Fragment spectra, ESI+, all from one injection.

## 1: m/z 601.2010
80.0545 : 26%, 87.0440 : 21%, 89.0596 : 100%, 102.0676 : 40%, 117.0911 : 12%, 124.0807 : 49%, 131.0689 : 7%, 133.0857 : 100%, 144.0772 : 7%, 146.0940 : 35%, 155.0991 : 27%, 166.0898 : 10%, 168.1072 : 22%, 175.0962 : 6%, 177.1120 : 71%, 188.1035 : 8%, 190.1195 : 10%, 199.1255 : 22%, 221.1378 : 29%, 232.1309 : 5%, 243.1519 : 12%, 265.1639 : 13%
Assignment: Small ions: 117.0911 C6H13O2+, 89.0596 C4H9O2+, 87.0440 C4H7O2+. Possible markers: 89.0596 (polyethylene glycol unit). Retention time: 273 s.

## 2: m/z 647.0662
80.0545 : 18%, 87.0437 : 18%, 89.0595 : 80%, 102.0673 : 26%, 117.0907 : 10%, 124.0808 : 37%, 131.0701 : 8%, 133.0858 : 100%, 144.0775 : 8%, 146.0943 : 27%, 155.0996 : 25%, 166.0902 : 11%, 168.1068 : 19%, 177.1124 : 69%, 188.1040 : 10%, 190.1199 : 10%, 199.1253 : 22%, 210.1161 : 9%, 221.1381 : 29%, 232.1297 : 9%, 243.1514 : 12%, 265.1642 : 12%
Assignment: Small ions: 89.0595 C4H9O2+, 87.0437 C4H7O2+. Possible markers: 89.0595 (polyethylene glycol unit). Retention time: 273 s.

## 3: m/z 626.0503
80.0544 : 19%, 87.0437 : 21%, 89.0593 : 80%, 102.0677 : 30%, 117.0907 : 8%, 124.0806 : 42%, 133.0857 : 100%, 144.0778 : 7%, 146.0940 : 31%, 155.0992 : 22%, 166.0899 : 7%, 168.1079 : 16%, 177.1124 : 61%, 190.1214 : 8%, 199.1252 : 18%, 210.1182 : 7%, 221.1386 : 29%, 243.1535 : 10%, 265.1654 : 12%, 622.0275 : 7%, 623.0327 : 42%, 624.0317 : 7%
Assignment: Small ions: 89.0593 C4H9O2+, 87.0437 C4H7O2+. Possible markers: 89.0593 (polyethylene glycol unit). Retention time: 273 s.

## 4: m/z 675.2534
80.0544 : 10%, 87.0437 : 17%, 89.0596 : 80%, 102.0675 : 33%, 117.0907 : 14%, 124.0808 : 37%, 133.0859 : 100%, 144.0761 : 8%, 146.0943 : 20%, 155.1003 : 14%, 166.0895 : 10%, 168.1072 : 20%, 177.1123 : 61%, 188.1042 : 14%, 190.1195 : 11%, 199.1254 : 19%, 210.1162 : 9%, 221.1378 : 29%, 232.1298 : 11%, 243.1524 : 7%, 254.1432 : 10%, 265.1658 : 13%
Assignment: Small ions: 144.0761 C5H10N3O2+, 89.0596 C4H9O2+, 87.0437 C4H7O2+. Possible markers: 89.0596 (polyethylene glycol unit). Retention time: 274 s.

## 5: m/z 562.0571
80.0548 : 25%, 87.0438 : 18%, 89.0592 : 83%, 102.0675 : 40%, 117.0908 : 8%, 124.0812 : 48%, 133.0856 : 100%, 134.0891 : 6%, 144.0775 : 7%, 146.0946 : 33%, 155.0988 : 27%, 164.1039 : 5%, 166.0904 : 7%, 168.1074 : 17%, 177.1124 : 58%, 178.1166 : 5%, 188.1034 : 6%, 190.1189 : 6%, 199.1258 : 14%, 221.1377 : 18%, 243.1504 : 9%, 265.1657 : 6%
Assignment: Small ions: 89.0592 C4H9O2+, 87.0438 C4H7O2+. Possible markers: 89.0592 (polyethylene glycol unit). Retention time: 274 s.

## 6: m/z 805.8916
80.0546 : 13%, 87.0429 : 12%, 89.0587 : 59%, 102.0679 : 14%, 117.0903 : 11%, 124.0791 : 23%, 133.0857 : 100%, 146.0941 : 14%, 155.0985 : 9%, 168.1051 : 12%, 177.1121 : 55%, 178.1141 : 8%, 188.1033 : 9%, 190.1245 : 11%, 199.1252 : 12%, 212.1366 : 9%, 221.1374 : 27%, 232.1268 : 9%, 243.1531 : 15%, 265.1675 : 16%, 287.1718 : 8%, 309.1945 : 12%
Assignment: Small ions: 89.0587 C4H9O2+, 87.0429 C4H7O2+. Possible markers: 89.0587 (polyethylene glycol unit). Retention time: 275 s.

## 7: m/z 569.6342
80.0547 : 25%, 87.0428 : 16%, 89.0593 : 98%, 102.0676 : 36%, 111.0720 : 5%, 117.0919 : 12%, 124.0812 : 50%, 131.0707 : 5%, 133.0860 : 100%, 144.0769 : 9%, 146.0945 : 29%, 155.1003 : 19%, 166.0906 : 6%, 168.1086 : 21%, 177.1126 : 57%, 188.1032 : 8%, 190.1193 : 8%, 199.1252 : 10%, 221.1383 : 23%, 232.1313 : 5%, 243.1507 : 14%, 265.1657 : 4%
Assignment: Small ions: 89.0593 C4H9O2+. Possible markers: 89.0593 (polyethylene glycol unit). Retention time: 275 s.

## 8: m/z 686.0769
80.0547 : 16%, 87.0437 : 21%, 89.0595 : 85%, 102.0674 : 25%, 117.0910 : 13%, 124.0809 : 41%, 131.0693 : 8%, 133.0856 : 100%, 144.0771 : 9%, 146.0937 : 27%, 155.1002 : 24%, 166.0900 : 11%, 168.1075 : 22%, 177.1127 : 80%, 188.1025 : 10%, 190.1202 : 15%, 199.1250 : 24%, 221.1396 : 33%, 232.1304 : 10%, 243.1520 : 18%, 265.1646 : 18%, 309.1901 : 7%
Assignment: Small ions: 117.0910 C6H13O2+, 89.0595 C4H9O2+, 87.0437 C4H7O2+. Possible markers: 89.0595 (polyethylene glycol unit). Retention time: 275 s.

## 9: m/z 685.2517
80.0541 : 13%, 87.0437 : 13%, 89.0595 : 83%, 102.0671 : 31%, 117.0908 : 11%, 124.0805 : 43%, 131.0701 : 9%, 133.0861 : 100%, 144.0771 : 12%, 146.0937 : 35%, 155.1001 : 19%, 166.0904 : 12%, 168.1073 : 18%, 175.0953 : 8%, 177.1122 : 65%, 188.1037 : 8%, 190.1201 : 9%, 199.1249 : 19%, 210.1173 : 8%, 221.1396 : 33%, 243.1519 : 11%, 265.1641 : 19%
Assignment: Small ions: 89.0595 C4H9O2+, 87.0437 C4H7O2+. Possible markers: 89.0595 (polyethylene glycol unit). Retention time: 276 s.

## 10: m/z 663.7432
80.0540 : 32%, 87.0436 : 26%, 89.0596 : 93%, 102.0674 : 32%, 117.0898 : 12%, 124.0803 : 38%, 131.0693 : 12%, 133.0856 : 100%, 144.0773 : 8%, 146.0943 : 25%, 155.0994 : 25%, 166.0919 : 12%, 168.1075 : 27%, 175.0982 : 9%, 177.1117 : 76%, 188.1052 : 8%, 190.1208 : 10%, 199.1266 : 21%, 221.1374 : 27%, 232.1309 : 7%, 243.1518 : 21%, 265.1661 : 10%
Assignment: Small ions: 89.0596 C4H9O2+, 87.0436 C4H7O2+. Possible markers: 89.0596 (polyethylene glycol unit). Retention time: 276 s.

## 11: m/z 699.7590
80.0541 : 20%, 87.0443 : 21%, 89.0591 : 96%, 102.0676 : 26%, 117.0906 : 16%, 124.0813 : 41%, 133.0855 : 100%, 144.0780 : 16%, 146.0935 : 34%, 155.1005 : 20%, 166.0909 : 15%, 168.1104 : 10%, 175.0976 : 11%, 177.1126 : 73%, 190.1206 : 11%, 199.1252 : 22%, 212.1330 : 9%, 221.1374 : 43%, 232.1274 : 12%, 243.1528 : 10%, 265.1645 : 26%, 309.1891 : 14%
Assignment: Small ions: 89.0591 C4H9O2+, 87.0443 C4H7O2+. Possible markers: 89.0591 (polyethylene glycol unit). Retention time: 277 s.

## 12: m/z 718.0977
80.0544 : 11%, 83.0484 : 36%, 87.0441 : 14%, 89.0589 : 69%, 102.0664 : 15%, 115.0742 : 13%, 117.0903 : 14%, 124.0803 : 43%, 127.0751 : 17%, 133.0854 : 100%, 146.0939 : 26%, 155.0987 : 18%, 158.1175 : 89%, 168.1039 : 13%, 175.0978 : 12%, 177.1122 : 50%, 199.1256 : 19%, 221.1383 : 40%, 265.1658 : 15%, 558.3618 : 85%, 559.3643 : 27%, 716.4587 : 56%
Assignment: Small ions: 158.1175 C8H16NO2+, 89.0589 C4H9O2+, 87.0441 C4H7O2+. Possible markers: 89.0589 (polyethylene glycol unit). Retention time: 277 s.

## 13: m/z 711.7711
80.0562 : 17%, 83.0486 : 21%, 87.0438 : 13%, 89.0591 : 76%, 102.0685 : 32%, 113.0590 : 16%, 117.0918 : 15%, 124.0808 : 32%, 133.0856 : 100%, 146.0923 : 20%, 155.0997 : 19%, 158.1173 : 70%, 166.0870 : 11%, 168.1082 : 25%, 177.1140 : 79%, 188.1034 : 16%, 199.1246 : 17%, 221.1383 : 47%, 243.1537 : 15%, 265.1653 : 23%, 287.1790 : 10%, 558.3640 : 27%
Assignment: Small ions: 89.0591 C4H9O2+, 87.0438 C4H7O2+. Possible markers: 89.0591 (polyethylene glycol unit). Retention time: 278 s.

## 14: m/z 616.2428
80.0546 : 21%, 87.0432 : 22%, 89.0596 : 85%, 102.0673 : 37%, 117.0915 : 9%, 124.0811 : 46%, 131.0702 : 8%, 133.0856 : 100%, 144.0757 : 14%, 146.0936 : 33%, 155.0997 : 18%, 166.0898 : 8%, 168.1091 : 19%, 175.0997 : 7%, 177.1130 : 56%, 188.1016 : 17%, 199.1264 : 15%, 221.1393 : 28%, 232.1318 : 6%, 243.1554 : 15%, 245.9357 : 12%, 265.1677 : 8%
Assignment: Small ions: 144.0757 C5H10N3O2+, 131.0702 C6H11O3+, 117.0915 C6H13O2+, 89.0596 C4H9O2+, 87.0432 C4H7O2+. Possible markers: 89.0596 (polyethylene glycol unit). Retention time: 278 s.

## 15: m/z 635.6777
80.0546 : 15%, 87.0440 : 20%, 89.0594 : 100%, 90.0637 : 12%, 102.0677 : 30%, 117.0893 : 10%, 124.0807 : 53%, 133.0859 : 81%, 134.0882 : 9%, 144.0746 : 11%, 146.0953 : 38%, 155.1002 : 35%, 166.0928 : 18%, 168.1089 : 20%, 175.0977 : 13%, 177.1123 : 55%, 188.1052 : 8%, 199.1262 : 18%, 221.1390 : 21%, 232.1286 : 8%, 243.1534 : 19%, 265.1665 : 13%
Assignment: Small ions: 146.0953 C10H12N+, 89.0594 C4H9O2+, 87.0440 C4H7O2+. Possible markers: 89.0594 (polyethylene glycol unit). Retention time: 279 s.

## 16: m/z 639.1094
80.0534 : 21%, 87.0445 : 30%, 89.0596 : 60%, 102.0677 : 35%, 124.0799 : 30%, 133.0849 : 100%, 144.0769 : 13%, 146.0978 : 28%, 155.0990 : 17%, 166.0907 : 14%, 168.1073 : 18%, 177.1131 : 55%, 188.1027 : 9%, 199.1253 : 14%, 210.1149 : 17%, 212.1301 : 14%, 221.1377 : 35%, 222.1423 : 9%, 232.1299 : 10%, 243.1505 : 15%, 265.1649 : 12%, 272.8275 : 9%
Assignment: Small ions: 89.0596 C4H9O2+, 87.0445 C4H7O2+. Possible markers: 89.0596 (polyethylene glycol unit). Retention time: 279 s.

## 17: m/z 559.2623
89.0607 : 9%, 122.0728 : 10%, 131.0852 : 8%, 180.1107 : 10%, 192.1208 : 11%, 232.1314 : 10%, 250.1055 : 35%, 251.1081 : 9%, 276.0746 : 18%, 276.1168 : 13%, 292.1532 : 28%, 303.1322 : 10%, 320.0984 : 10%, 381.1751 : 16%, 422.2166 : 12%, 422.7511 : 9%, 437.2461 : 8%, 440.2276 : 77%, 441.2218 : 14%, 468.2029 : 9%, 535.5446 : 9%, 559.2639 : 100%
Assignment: Small ions: 131.0852 C10H11+. Retention time: 323 s.

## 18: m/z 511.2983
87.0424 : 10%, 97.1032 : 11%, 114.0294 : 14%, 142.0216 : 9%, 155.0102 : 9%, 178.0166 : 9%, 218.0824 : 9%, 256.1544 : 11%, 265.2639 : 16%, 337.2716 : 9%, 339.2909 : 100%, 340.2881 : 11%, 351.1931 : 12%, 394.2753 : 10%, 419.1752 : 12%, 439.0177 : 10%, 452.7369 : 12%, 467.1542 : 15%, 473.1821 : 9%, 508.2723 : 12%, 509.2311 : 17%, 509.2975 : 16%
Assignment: No annotation. Retention time: 345 s.

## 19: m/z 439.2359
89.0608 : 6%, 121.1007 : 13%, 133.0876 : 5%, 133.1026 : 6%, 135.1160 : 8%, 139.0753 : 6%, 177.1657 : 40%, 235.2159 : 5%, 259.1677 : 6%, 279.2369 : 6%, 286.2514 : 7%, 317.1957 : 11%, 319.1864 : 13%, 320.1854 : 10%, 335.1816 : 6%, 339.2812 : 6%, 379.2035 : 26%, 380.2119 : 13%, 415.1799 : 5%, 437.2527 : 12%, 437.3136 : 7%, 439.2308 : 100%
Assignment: Small ions: 135.1160 C10H15+, 121.1007 C9H13+. Retention time: 362 s.

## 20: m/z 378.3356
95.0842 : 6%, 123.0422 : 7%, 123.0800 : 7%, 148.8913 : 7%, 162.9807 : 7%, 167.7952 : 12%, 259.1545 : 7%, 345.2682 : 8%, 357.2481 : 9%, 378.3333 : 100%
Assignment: Ion formula probably C22H45NNaO2+. This ion alone may not settle the call. Retention time: 431 s.

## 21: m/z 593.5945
80.0558 : 6%, 99.0797 : 16% = C6H11O+, 115.0853 : 7%, 117.0905 : 18% = C6H13O2+, 118.0957 : 8%, 147.1157 : 6% = C11H15+, 214.9928 : 6%, 218.1532 : 6%, 251.1524 : 6%, 309.3238 : 11%, 310.3104 : 100% = C20H40NO+, 310.6784 : 7%, 311.3175 : 25%, 327.3016 : 6% = C19H39N2O2+, 327.3418 : 21%, 328.3347 : 9%, 355.0772 : 6%, 405.7548 : 6%, 576.5791 : 9%, 591.0729 : 6%, 592.0652 : 7%, 593.6007 : 46% = precursor
Assignment: Ion formula probably C38H77N2O2+. A better scan would help confirm this. Estimated probability 0.70. Retention time: 512 s.
Structure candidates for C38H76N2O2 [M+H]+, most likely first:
  CCCCCCCCCCCCCCCCCC(=O)NCCNC(=O)CCCCCCCCCCCCCCCCC: 0.29
  CC(C)CCCCCCCCCCCCCCC(=O)NCCNC(=O)CCCCCCCCCCCCCCC(C)C: 0.06
  none of these: 0.65

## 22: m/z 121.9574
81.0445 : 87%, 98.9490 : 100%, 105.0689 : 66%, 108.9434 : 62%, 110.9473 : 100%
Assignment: Likely inorganic or metal-containing ion. Estimated probability 0.65. Retention time: 617 s.

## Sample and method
Sample origin: Homo sapiens
MS platform: maXis impact HD
This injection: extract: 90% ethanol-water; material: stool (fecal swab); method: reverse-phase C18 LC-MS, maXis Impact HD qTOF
Study: American Gut Phase 1 - Metabolomics
Keywords: human, stool, fecal, metabolome
